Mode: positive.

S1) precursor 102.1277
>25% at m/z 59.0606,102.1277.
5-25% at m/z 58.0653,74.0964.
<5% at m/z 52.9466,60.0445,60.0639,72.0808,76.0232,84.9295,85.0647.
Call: Ion formula C6H16N+; adduct and structure open. Eluted at 6.9 min.

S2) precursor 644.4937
>25% at m/z 89.0597 [C4H9O2+],133.0859 [C6H13O3+].
5-25% at m/z 177.1121 [C8H17O4+].
<5% at m/z 57.0701 [C4H9+],65.9058,87.0440 [C4H7O2+],123.0670,214.2190,218.9322,243.7904,287.0129,457.3926,466.9486,632.8337.
Call: Ion C32H70NO11+, likely [M+NH4]+ of C32H66O11; structure open. Eluted at 6.9 min.
Structure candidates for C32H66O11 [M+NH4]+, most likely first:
  0.20 CCCCCCCCCCCCOCCOCCOCCOCCOCCOCCOCCOCCOCCOCCO
  0.06 CC(C)CC(C)CC(CC(C)C)OCCOCCOCCOCCOCCOCCOCCOCCOCCOCCO
  0.04 CCCCCCCCCCC(C)OCCOCCOCCOCCOCCOCCOCCOCCOCCOCCO (in silico)
  0.70 none of these

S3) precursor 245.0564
>25% at m/z 156.0090 [C4H7NNaO2S+ (loss of C3H7NO2)],245.0564 [C7H14N2NaO4S+ (precursor)].
5-25% at m/z 182.0249 [C6H9NNaO2S+ (loss of CH5NO2)],200.0351 [C6H11NNaO3S+ (loss of CH3NO)].
<5% at m/z 136.8549,163.0897,231.2045.
Call: [M+Na]+ of C7H14N2O4S; probably Cystathionine, NC(CCSCC(N)C(=O)O)C(=O)O or a near isomer. Likely class: Carboxylic acids and derivatives. Eluted at 7.0 min.
Structure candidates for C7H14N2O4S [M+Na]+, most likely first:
  0.22 Cystathionine, NC(CCSCC(N)C(=O)O)C(=O)O
  0.78 none of these

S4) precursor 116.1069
>25% at m/z 60.0446 [C2H6NO+ (loss of C4H8)],70.0652 [C4H8N+ (loss of C2H6O)].
<5% at m/z 51.7374,56.2752,81.1871,88.2583,88.7999,92.4507,96.6683,105.6002.
Call: Ion formula C6H14NO+; adduct and structure open. Eluted at 7.0 min.

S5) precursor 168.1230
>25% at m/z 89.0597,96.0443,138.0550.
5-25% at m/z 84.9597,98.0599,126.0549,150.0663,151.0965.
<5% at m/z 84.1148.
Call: Ion formula C6H18NO4+; adduct and structure open. Another ion of the same compound would help confirm this. Much of the strong signal is not assigned to this ion. Eluted at 7.0 min.

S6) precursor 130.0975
>25% at m/z 57.0700 [C4H9+ (loss of CH3N3O)],59.0605 [C2H7N2+ (loss of C3H5NO)],60.0558,70.0651 [C4H8N+ (loss of CH4N2O)],71.0492 [C4H7O+ (loss of CH5N3)],74.0964 [C4H12N+ (loss of CN2O)],84.0445 [C4H6NO+ (loss of CH6N2)],130.0976 [C5H12N3O+ (precursor)].
5-25% at m/z 84.0807.
Call: Best ion formula, uncertain: C5H12N3O+. The call may need more than this one scan. Eluted at 7.0 min.
Structure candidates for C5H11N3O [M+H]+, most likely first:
  0.18 4-guanidinobutanal, N=C(N)NCCCC=O
  0.82 none of these

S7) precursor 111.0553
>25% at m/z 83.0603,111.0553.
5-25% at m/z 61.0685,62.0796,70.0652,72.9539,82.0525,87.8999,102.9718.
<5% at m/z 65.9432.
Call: Ion formula C5H7N2O+; adduct and structure open. This scan alone may not settle the call. Eluted at 7.0 min.

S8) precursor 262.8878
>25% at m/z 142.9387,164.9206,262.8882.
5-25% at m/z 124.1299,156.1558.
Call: Reads as inorganic or metal-containing ion. Eluted at 7.0 min.

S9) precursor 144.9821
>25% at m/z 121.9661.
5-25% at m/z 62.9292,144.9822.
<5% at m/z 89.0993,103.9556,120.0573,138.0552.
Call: Reads as inorganic or metal-containing ion. This scan alone may not settle the call. Eluted at 7.1 min.

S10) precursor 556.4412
>25% at m/z 89.0597 [C4H9O2+],133.0859 [C6H13O3+].
5-25% at m/z 177.1122 [C8H17O4+],303.2055,303.2271.
<5% at m/z 61.9720,69.0539,87.0442,117.1053,136.8312,311.3012,393.1142,424.7119,497.3235.
Call: [M+NH4]+ of C28H58O9; a weak lead is Octaethylene glycol monododecyl ether, CCCCCCCCCCCCOCCOCCOCCOCCOCCOCCOCCOCCO or something close to it. Eluted at 7.1 min.
Structure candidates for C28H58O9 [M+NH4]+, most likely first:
  0.44 Octaethylene glycol monododecyl ether, CCCCCCCCCCCCOCCOCCOCCOCCOCCOCCOCCOCCO
  0.56 none of these

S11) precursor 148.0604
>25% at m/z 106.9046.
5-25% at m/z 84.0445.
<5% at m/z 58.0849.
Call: Best ion formula, uncertain: C5H10NO4+. Much of the strong signal is not assigned to this ion. Eluted at 7.2 min.

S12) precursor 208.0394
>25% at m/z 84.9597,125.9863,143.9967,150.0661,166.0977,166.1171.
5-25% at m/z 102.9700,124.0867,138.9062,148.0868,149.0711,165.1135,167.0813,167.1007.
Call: No confident formula. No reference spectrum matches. Eluted at 7.2 min.

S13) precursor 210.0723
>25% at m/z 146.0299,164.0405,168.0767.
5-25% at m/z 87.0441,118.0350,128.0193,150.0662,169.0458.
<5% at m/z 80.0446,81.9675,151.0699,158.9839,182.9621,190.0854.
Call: Small ions: 87.0441 C4H7O2+. No confident formula. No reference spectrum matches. Eluted at 7.2 min.

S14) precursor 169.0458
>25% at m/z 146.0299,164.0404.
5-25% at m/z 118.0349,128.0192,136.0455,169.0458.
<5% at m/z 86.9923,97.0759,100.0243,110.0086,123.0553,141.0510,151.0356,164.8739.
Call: Probably not a sample metabolite as such: magnesium adduct ion, MgC5H9N2O3+. Eluted at 7.2 min.

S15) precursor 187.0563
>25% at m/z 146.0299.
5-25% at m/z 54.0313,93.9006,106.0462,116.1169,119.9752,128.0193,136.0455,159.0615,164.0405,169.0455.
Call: Probably not a sample metabolite as such: magnesium adduct ion, MgC5H11N2O4+. Eluted at 7.2 min.

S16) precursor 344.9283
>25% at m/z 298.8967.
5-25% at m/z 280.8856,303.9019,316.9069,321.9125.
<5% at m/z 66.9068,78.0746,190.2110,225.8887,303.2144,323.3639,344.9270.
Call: Reads as inorganic or metal-containing ion. Eluted at 7.2 min.

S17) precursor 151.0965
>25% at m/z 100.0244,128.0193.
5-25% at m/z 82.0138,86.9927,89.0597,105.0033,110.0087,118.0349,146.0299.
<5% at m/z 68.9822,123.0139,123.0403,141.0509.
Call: Ion formula C6H15O4+; adduct and structure open. Much of the strong signal is not assigned to this ion. Eluted at 7.2 min.

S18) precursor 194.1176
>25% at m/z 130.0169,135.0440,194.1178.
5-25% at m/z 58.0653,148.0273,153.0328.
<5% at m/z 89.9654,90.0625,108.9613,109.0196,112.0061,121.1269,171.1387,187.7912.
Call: Best ion formula, uncertain: C11H16NO2+. Eluted at 7.3 min.

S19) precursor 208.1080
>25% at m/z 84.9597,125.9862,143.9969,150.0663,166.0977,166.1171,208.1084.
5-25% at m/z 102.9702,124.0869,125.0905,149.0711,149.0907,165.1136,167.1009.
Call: Ion C10H14N3O2+, likely [M+H]+ of C10H13N3O2; structure open. Much of the strong signal is not assigned to this ion. Eluted at 7.3 min.

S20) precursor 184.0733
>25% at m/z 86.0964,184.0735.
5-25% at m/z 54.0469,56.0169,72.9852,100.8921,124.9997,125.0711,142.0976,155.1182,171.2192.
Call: Best ion formula, uncertain: C5H15NO4P+. Eluted at 7.4 min.

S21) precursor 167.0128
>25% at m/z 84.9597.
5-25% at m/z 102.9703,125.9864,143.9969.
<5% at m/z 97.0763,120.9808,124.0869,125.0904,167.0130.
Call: Reads as inorganic or metal-containing ion. Eluted at 7.4 min.

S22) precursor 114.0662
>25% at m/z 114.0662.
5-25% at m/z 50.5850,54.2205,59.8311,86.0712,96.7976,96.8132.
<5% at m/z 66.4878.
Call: Best ion formula, uncertain: C4H8N3O+. This scan alone may not settle the call. Eluted at 7.4 min.

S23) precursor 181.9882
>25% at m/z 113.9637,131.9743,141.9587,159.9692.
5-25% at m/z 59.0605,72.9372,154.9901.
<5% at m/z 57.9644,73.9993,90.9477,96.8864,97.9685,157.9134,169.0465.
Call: Reads as inorganic or metal-containing ion. Eluted at 7.5 min.

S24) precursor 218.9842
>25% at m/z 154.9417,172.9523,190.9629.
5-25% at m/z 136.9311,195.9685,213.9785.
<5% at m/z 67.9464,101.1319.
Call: Reads as inorganic or metal-containing ion. Eluted at 7.5 min.

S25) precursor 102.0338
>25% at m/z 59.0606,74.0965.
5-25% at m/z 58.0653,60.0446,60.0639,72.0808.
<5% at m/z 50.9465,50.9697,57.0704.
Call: No confident formula. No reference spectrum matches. Eluted at 7.5 min.

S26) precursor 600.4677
>25% at m/z 89.0597 [C4H9O2+],133.0859 [C6H13O3+].
5-25% at m/z 177.1124 [C8H17O4+],303.2251.
<5% at m/z 87.0442 [C4H7O2+],116.9929,122.9410,144.1826,203.1249,213.0493,263.1138,294.1386,427.9023,434.4299.
Call: [M+NH4]+ of C30H62O10; a weak lead is Polidocanol, CCCCCCCCCCCCOCCOCCOCCOCCOCCOCCOCCOCCOCCO or something close to it. The call may need more than this one scan. Eluted at 7.5 min.
Structure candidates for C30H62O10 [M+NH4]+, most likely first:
  0.51 Polidocanol, CCCCCCCCCCCCOCCOCCOCCOCCOCCOCCOCCOCCOCCO
  0.49 none of these

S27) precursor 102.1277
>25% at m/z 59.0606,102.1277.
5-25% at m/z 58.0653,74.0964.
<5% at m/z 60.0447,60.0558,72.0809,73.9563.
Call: Ion formula C6H16N+; adduct and structure open. Eluted at 7.5 min.

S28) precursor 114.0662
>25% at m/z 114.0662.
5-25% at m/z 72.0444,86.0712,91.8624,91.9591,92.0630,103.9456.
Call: Ion C4H8N3O+, likely [M+H]+ of C4H7N3O; structure open. Eluted at 7.6 min.

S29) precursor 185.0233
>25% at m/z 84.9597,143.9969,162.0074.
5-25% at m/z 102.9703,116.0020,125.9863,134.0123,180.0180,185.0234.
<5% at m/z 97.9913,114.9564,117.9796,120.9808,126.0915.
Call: Probably not a sample metabolite as such: calcium adduct ion, CaC5H9N2O3+. Eluted at 7.6 min.

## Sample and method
Organism or sample type: Komagataella phaffii
Acquired on: Q Exactive HF
Study design: HILIC LC-MS/MS metabolomics of the yeast Komagataella phaffii, acquired in positive ion mode on a Q Exactive HF. The dataset holds a single run, so it supports no group comparison.
Sample: carbon isotope: 12C (unlabelled); method: HILIC BEH Amide, positive mode, ddMS2, Q Exactive HF
Title: Komagataella phaffii metabolites BEH Amide 10mM HCOONH4 15min
